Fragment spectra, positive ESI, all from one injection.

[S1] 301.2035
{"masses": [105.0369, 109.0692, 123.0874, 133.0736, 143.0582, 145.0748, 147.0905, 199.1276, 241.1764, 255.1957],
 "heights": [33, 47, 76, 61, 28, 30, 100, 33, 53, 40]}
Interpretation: No confident formula. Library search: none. RT = 5.1 min

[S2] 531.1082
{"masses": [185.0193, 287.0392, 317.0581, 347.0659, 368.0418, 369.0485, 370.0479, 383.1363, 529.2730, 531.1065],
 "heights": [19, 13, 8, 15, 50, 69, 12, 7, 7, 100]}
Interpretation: No confident formula. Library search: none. RT = 3.1 min

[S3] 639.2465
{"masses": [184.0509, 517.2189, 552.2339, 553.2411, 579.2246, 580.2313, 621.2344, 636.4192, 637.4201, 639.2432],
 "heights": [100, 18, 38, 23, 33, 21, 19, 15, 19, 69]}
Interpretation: Likely formula C35H34N4O8 ([M+H]+, ion C35H35N4O8+). RT = 5.6 min.
Fragment ions: 639.2432 C35H35N4O8+ (precursor); 621.2344 C35H33N4O7+ (loss of H2O); 579.2246 C33H31N4O6+ (loss of C2H4O2); 184.0509 C10H6N3O+

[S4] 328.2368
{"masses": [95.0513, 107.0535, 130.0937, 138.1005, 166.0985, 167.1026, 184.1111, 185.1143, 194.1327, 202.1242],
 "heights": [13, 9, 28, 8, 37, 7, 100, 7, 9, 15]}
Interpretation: No confident formula. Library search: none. RT = 3.6 min

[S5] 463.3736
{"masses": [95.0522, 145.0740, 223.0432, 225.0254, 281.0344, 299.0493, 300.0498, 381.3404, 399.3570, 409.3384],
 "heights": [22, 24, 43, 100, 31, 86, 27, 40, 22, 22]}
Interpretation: Precursor loses CH2O2 + H2O to 399.3570. No confident formula. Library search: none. RT = 5.8 min

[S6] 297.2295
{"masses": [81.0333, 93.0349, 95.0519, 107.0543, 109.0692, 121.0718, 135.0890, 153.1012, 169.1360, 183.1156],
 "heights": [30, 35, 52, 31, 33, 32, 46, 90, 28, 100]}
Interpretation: By mass alone: 81.0333 C5H5O+. No confident formula. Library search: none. RT = 5.4 min

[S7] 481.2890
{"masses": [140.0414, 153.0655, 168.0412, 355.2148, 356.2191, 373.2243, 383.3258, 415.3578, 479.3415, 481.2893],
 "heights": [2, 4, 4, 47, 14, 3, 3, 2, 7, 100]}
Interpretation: By mass alone: 153.0655 C7H9N2O2+. Candidate ion formulas, none certain: C23H42N2NaO7+ (59% of fragment height). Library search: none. RT = 6.0 min

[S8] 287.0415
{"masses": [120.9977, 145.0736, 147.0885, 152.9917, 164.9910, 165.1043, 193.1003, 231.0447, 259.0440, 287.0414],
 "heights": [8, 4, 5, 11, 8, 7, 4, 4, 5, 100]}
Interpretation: No confident formula. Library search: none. RT = 3.1 min

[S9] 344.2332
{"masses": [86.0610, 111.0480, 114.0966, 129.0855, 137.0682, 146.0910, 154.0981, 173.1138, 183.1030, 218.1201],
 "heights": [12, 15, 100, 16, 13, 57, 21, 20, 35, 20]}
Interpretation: No confident formula. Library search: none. RT = 3.7 min

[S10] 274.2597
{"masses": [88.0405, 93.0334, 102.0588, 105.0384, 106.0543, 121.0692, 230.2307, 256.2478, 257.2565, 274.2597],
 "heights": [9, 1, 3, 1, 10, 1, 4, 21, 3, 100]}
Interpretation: Precursor loses H2O to 256.2478. No confident formula. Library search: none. RT = 4.2 min

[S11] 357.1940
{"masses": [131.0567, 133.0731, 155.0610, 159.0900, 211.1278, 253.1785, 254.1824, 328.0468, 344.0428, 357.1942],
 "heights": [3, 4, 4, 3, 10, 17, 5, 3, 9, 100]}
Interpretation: No confident formula. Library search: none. RT = 4.3 min

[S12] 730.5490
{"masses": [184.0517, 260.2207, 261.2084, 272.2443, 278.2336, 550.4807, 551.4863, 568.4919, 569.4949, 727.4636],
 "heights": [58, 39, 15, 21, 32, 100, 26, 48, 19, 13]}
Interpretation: Tentative composition C40H76NO10+. RT = 6.1 min

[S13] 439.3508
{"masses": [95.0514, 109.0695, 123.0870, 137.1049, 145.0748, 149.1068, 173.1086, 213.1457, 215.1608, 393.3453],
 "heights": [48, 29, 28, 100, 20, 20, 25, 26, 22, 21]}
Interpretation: Precursor loses CH2O2 to 393.3453. By mass alone: 149.1068 C9H13N2+. No confident formula. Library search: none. RT = 5.8 min

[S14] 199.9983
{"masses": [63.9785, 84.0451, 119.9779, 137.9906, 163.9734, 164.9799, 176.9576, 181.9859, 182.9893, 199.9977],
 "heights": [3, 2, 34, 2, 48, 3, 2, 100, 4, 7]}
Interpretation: Reads as inorganic or metal-containing ion. RT = 0.4 min

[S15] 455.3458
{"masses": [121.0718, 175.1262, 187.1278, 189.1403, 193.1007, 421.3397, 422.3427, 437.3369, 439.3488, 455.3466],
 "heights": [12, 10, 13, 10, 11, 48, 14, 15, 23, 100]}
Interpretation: No confident formula. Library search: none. RT = 6.0 min

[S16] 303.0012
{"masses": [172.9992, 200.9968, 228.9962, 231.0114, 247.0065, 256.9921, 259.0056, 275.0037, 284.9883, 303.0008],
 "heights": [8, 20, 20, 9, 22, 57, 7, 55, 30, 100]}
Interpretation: Reads as iron adduct ion (FeC13H13NO2S+). RT = 2.9 min

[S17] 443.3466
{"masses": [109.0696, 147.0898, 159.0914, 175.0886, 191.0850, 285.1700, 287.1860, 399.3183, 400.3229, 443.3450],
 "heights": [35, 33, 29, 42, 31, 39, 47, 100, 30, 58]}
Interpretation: By mass alone: 159.0914 C10H11N2+. Commonly read as 159.0914 (tryptophan immonium), though other structures fit. No confident formula. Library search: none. RT = 4.8 min

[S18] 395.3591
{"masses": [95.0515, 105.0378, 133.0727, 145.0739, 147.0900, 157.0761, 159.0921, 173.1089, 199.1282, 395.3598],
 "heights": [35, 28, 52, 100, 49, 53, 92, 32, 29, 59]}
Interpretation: By mass alone: 159.0921 C10H11N2+, 157.0761 C10H9N2+. Commonly read as 159.0921 (tryptophan immonium), though other structures fit. No confident formula. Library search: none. RT = 5.9 min

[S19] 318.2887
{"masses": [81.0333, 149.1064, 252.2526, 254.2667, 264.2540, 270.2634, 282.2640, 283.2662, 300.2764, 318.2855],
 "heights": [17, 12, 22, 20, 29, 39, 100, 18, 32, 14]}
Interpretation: Precursor loses H2O to 300.2764. By mass alone: 81.0333 C5H5O+. No confident formula. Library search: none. RT = 4.7 min

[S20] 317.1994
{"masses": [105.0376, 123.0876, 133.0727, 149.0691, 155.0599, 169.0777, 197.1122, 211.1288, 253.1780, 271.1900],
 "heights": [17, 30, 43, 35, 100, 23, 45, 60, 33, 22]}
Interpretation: No confident formula. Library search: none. RT = 4.8 min

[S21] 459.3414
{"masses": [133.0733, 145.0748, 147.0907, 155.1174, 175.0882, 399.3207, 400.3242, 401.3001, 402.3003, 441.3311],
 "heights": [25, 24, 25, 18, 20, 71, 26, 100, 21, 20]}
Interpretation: Precursor loses H2O to 441.3311. No confident formula. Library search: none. RT = 4.7 min

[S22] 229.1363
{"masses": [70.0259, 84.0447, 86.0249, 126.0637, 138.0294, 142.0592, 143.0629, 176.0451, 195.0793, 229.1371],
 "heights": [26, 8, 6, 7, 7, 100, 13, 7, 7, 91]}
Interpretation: By mass alone: 84.0447 C4H6NO+. No confident formula. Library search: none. RT = 0.4 min

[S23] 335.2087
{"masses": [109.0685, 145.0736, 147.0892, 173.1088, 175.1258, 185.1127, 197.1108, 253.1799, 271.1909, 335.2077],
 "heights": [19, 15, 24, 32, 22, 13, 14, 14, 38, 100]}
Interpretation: Precursor loses CH2O2 + H2O to 271.1909. No confident formula. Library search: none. RT = 4.6 min

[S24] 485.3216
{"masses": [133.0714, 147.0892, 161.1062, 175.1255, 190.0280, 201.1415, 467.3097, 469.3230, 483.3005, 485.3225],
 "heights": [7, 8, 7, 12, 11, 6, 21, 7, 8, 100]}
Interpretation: Precursor loses H2O to 467.3097. No confident formula. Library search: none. RT = 4.7 min

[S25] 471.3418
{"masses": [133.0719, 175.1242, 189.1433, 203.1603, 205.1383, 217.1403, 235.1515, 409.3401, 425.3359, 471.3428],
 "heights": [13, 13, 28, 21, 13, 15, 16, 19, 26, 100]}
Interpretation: Precursor loses CH2O2 to 425.3359. No confident formula. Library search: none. RT = 5.2 min

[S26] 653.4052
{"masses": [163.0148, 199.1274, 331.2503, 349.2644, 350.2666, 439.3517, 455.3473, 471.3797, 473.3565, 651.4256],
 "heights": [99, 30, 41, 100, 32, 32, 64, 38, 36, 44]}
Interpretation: No confident formula. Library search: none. RT = 5.1 min

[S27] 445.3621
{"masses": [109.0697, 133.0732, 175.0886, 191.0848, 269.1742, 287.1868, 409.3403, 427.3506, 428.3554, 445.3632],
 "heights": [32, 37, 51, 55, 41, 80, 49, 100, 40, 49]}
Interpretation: Precursor loses H2O to 427.3506, 2 H2O to 409.3403. No confident formula. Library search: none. RT = 5.5 min

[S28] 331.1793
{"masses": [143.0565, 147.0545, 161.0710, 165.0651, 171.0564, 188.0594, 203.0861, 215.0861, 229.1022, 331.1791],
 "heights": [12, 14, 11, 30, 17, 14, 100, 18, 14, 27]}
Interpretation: Candidate ion formulas, none certain: C15H28N2O4P+ (56% of fragment height). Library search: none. RT = 4.0 min

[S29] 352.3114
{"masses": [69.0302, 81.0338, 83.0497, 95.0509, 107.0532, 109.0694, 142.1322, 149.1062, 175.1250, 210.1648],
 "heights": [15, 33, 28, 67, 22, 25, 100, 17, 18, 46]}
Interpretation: By mass alone: 81.0338 C5H5O+. No confident formula. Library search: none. RT = 5.7 min

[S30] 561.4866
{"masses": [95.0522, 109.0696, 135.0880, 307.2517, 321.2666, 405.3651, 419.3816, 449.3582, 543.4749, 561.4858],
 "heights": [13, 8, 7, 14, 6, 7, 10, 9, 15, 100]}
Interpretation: Precursor loses H2O to 543.4749. No confident formula. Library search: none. RT = 5.3 min

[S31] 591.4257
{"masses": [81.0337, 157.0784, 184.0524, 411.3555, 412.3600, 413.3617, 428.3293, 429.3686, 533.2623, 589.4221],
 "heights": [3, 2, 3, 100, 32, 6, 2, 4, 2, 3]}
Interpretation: Tentative composition C35H59O7+. A better scan would help confirm this. Some main peaks are unassigned, so the spectrum may be mixed. RT = 6.1 min

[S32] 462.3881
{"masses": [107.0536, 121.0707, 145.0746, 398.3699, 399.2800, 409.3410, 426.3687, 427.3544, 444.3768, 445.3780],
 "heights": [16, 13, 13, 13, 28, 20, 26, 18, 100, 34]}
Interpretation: Precursor loses H2O to 444.3768. No confident formula. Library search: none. RT = 5.6 min

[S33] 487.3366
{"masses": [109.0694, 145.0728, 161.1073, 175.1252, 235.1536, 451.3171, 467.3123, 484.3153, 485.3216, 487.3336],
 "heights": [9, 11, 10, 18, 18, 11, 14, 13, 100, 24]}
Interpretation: By mass alone: 161.1073 C10H13N2+. No confident formula. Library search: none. RT = 4.7 min

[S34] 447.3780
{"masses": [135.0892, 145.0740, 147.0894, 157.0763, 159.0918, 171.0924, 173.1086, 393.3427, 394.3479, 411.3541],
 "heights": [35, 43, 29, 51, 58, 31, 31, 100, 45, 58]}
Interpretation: By mass alone: 159.0918 C10H11N2+, 157.0763 C10H9N2+. Commonly read as 159.0918 (tryptophan immonium), though other structures fit. No confident formula. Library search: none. RT = 6.1 min

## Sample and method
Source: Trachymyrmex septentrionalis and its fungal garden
Instrument: impact HD
Chamber: top
Material: fungus garden
Extract: dichloromethane:methanol 2:1
Latitude and longitude as deposited: 34.69 N, 78.62 W
Dataset: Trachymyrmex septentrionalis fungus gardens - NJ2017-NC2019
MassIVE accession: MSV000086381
